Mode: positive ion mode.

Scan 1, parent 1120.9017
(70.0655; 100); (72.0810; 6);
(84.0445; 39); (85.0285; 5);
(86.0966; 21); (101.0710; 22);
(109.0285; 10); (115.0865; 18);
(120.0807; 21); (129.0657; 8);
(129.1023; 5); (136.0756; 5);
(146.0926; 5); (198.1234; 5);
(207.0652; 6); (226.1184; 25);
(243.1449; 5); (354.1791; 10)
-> Fragments with one fitting formula: 129.1023 C6H13N2O+, 129.0657 C5H9N2O2+, 120.0807 C8H10N+, 115.0865 C5H11N2O+, 109.0285 C6H5O2+, 101.0710 C4H9N2O+, 86.0966 C5H12N+, 85.0285 C4H5O2+, 84.0445 C4H6NO+, 72.0810 C4H10N+, 70.0655 C4H8N+. Possible markers: 120.0807 (phenylalanine immonium), 86.0966 (leucine or isoleucine immonium), 84.0445 (glutamate or glutamine fragment). It comes off at 3.7 min.

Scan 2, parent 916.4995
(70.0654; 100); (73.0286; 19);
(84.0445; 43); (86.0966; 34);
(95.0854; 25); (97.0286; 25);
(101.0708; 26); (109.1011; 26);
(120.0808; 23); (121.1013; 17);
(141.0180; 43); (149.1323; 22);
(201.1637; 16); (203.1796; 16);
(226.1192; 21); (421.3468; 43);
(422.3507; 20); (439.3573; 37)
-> Fragments with one fitting formula: 149.1323 C11H17+, 121.1013 C9H13+, 120.0808 C8H10N+, 109.1011 C8H13+, 101.0708 C4H9N2O+, 97.0286 C5H5O2+, 95.0854 C7H11+, 86.0966 C5H12N+, 84.0445 C4H6NO+, 73.0286 C3H5O2+, 70.0654 C4H8N+. Possible markers: 120.0808 (phenylalanine immonium), 86.0966 (leucine or isoleucine immonium), 84.0445 (glutamate or glutamine fragment). It comes off at 3.8 min.

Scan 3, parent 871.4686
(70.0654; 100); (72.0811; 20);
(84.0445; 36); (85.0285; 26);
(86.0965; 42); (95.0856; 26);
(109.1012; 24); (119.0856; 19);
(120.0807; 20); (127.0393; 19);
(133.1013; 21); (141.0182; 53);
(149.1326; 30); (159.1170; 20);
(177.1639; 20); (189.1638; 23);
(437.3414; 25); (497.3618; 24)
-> Fragments with one fitting formula: 159.1170 C12H15+, 149.1326 C11H17+, 133.1013 C10H13+, 127.0393 C6H7O3+, 120.0807 C8H10N+, 119.0856 C9H11+, 109.1012 C8H13+, 95.0856 C7H11+, 86.0965 C5H12N+, 85.0285 C4H5O2+, 84.0445 C4H6NO+, 72.0811 C4H10N+, 70.0654 C4H8N+. Possible markers: 120.0807 (phenylalanine immonium), 86.0965 (leucine or isoleucine immonium), 84.0445 (glutamate or glutamine fragment). It comes off at 3.8 min.

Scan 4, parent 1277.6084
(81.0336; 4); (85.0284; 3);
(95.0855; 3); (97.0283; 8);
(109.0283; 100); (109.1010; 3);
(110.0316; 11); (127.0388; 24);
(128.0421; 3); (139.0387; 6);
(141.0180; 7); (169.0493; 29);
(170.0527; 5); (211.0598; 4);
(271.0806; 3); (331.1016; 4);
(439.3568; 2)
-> The ion is C61H95O28+. What was isolated is the M+2 isotope of that ion. Confidence 0.93. It comes off at 4.1 min.

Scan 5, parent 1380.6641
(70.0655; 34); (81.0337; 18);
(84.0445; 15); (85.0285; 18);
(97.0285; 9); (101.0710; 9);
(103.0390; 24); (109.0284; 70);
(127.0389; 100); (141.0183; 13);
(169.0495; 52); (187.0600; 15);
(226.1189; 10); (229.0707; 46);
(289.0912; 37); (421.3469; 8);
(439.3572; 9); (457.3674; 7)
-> Fragments with one fitting formula: 103.0390 C4H7O3+, 101.0710 C4H9N2O+, 97.0285 C5H5O2+, 85.0285 C4H5O2+, 84.0445 C4H6NO+, 81.0337 C5H5O+, 70.0655 C4H8N+. Possible markers: 70.0655 (proline immonium). It comes off at 3.7 min.

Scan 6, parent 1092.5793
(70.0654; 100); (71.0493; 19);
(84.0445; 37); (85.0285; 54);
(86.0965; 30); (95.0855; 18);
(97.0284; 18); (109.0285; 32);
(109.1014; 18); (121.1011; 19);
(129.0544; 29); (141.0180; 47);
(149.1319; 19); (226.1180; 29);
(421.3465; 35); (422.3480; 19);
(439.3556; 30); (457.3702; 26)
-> Fragments with one fitting formula: 149.1319 C11H17+, 121.1011 C9H13+, 109.1014 C8H13+, 109.0285 C6H5O2+, 95.0855 C7H11+, 86.0965 C5H12N+, 85.0285 C4H5O2+, 84.0445 C4H6NO+, 71.0493 C4H7O+, 70.0654 C4H8N+. Possible markers: 86.0965 (leucine or isoleucine immonium), 84.0445 (glutamate or glutamine fragment), 70.0654 (proline immonium). It comes off at 4.1 min.

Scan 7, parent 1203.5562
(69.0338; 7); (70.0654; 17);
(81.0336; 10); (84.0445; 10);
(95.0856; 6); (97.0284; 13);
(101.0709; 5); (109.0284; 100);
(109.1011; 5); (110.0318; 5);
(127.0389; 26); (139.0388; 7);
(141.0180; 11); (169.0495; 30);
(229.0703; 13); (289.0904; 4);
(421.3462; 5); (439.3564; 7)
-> Ion formula probably C59H75N14O14+. Confidence 0.58. It comes off at 3.9 min.
Peak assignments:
- m/z 69.0338 C4H5O+
- m/z 70.0654 C4H8N+
- m/z 81.0336 C5H5O+
- m/z 84.0445 C4H6NO+
- m/z 95.0856 C7H11+
- m/z 97.0284 C5H5O2+
- m/z 101.0709 C4H9N2O+
- m/z 109.0284 C6H5O2+
- m/z 109.1011 C8H13+
- m/z 127.0389 C6H7O3+
- m/z 139.0388 C7H7O3+
- m/z 141.0180 C6H5O4+
- m/z 169.0495 C8H9O4+
- m/z 421.3462 C30H45O+

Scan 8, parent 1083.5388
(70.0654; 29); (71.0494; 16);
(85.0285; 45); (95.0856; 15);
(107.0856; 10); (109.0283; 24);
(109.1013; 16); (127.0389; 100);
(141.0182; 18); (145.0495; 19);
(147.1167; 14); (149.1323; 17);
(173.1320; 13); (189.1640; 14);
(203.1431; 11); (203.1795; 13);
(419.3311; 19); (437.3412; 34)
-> Fragments with one fitting formula: 173.1320 C13H17+, 149.1323 C11H17+, 147.1167 C11H15+, 109.1013 C8H13+, 107.0856 C8H11+, 95.0856 C7H11+, 85.0285 C4H5O2+, 71.0494 C4H7O+, 70.0654 C4H8N+. Possible markers: 70.0654 (proline immonium). It comes off at 4.0 min.

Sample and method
Organism or sample type: Mus musculus
MS platform: Q Exactive
Study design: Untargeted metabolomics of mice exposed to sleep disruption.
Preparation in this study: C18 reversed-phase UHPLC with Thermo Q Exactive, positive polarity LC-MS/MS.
Run details: method: C18 reversed-phase UHPLC, positive mode, Q Exactive; treatment: sleep disruption (group not specified); strain: C57BL/6N
Data set: ONR MouseStudy
